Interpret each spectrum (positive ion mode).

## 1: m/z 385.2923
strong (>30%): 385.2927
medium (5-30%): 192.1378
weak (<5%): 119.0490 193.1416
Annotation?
Ion formula probably C20H42NaO5+. This scan alone may not settle the call. RT 389 s.

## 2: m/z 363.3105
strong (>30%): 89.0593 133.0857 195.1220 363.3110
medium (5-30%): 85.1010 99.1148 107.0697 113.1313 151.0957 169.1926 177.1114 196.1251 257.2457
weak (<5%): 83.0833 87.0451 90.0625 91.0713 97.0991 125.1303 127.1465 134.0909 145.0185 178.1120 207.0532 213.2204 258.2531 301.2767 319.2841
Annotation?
Tentatively 3,6,9,12-Tetraoxatetracosan-1-ol, CCCCCCCCCCCCOCCOCCOCCOCCO or a related isomer (C20H42O5, [M+H]+). Class: Organooxygen compounds. RT 389 s.
Chance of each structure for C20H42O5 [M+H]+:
3,6,9,12-Tetraoxatetracosan-1-ol, CCCCCCCCCCCCOCCOCCOCCOCCO (41%)
not listed (59%)
Annotated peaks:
85.1010 C6H13+
107.0697 C4H11O3+
113.1313 C8H17+
151.0957 C6H15O4+
195.1220 C8H19O5+ (C12H24 lost)
257.2457 C16H33O2+ (C4H10O3 lost)
363.3110 C20H43O5+ precursor

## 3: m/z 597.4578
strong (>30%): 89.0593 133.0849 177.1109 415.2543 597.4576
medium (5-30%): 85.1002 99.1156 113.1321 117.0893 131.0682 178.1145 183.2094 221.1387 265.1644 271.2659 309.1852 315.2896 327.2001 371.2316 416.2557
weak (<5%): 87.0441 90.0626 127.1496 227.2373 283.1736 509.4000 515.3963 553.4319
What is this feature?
Likely formula C31H64O10 ([M+H]+, ion C31H65O10+). Class: Organooxygen compounds. RT 393 s.
Chance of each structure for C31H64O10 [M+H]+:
CCCCCCCCCCCCCOCCOCCOCCOCCOCCOCCOCCOCCOCCO (35%)
CCCCCCCCCCC(C)COCCOCCOCCOCCOCCOCCOCCOCCOCCO (4%)
CC(C)CCCCCCCCCCOCCOCCOCCOCCOCCOCCOCCOCCOCCO (4%)
CCCCCCCC(CCCCC)OCCOCCOCCOCCOCCOCCOCCOCCOCCO (3%)
not listed (54%)
Annotated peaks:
85.1002 C6H13+
87.0441 C4H7O2+
89.0593 C4H9O2+
99.1156 C7H15+
113.1321 C8H17+
133.0849 C6H13O3+
177.1109 C8H17O4+
183.2094 C13H27+
265.1644 C12H25O6+
283.1736 C12H27O7+
315.2896 C19H39O3+
327.2001 C14H31O8+
597.4576 C31H65O10+ precursor

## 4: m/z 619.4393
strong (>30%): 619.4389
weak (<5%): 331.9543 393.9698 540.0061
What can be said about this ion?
Ion formula probably C31H64NaO10+. Another ion of the same compound would help confirm this. RT 393 s.

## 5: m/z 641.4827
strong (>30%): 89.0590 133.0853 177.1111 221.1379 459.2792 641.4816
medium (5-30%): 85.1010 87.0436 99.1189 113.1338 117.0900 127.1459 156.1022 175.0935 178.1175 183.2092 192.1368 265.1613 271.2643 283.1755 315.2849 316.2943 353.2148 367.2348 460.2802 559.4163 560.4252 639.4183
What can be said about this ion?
Tentatively C13-Alcohol-10-ethoxylate, CCCCCCCCCCCCCOCCOCCOCCOCCOCCOCCOCCOCCOCCOCCO or a related isomer (C33H68O11, [M+H]+). Class: Organooxygen compounds. RT 399 s.
Chance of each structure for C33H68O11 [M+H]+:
C13-Alcohol-10-ethoxylate, CCCCCCCCCCCCCOCCOCCOCCOCCOCCOCCOCCOCCOCCOCCO (34%)
CC(C)CCCCCCCCCCOCCOCCOCCOCCOCCOCCOCCOCCOCCOCCO (3%)
not listed (63%)
Annotated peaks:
85.1010 C6H13+
87.0436 C4H7O2+
89.0590 C4H9O2+
117.0900 C6H13O2+
133.0853 C6H13O3+
177.1111 C8H17O4+
183.2092 C13H27+
221.1379 C10H21O5+
353.2148 C16H33O8+
459.2792 C20H43O11+ (C13H26 lost)
559.4163 C31H59O8+ (C2H10O3 lost)
641.4816 C33H69O11+ precursor

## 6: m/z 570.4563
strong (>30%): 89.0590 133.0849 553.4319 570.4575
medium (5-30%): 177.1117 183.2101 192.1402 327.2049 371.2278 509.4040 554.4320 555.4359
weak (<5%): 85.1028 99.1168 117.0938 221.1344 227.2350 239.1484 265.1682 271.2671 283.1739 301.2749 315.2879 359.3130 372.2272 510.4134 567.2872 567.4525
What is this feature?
Composition C29H64NO9+; not identified further. This scan alone may not settle the call. RT 401 s.
Chance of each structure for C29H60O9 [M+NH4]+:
CCCCCCCCCCCCCOCCOCCOCCOCCOCCOCCOCCOCCO (19%)
not listed (81%)
Annotated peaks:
89.0590 C4H9O2+
99.1168 C7H15+
133.0849 C6H13O3+
177.1117 C8H17O4+
183.2101 C13H27+
227.2350 C15H31O+
239.1484 C10H23O6+
283.1739 C12H27O7+
371.2278 C16H35O9+ (C13H29N lost)
509.4040 C27H57O8+ (C2H7NO lost)

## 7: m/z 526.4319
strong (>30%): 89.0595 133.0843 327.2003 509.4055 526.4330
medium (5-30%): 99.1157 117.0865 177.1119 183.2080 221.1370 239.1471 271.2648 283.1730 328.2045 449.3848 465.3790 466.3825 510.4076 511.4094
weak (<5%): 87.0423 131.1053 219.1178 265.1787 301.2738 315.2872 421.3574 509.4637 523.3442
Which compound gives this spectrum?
Neutral losses: NH3 to 509.4055. Small ions: 99.1157 C7H15+, 89.0595 C4H9O2+. Formula: undetermined. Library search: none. RT 402 s.

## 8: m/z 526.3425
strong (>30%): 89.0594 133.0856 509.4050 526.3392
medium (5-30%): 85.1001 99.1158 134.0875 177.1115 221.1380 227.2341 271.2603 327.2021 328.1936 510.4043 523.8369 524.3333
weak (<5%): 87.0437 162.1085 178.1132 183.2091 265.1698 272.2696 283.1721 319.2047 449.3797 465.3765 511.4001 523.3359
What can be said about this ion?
Small ions: 133.0856 C6H13O3+, 99.1158 C7H15+, 89.0594 C4H9O2+, 87.0437 C4H7O2+, 85.1001 C6H13+. Formula: undetermined. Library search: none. RT 406 s.

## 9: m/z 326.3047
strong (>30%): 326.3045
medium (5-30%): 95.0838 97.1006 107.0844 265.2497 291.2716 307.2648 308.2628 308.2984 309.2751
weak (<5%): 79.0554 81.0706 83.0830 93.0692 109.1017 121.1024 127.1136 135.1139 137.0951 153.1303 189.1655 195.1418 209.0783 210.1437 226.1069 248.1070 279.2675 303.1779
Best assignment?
Composition C20H40NO2+; not identified further. RT 407 s.

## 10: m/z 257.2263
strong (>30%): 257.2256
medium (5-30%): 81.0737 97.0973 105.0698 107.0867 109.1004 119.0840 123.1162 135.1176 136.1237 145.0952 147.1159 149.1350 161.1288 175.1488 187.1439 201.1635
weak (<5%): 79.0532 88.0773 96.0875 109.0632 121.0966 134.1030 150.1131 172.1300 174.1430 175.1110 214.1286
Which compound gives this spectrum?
Ion formula probably C19H29+. This scan alone may not settle the call. RT 407 s.

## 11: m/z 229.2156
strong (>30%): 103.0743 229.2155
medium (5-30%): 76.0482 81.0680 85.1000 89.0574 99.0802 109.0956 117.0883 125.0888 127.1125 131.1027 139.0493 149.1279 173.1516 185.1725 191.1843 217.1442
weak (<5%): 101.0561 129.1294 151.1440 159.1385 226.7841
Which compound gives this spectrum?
Likely formula C14H28O2 ([M+H]+, ion C14H29O2+). RT 409 s.

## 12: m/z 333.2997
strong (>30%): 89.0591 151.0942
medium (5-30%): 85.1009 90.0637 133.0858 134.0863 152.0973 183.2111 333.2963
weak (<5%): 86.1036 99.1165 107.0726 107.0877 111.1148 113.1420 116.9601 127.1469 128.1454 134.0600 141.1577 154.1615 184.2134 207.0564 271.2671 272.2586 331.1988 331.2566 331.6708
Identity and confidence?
Likely formula C19H40O4 ([M+H]+, ion C19H41O4+). This scan alone may not settle the call. RT 411 s.
Annotated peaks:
85.1009 C6H13+
333.2963 C19H41O4+ precursor

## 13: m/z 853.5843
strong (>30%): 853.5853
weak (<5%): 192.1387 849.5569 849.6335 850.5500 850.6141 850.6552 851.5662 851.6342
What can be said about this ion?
Ion formula probably C42H86NaO15+. Another ion of the same compound would help confirm this. RT 411 s.

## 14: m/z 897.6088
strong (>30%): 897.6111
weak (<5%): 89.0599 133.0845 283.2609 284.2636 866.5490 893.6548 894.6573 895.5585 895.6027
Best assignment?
Ion formula probably C44H90NaO16+. Another ion of the same compound would help confirm this. RT 418 s.

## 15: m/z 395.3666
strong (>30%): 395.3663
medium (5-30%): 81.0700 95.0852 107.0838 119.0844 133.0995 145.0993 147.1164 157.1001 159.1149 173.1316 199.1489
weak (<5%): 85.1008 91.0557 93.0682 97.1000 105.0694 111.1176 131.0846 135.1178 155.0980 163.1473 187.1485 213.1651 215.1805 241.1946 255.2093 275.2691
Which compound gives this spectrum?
Ion formula probably C29H47+. This scan alone may not settle the call. RT 420 s.
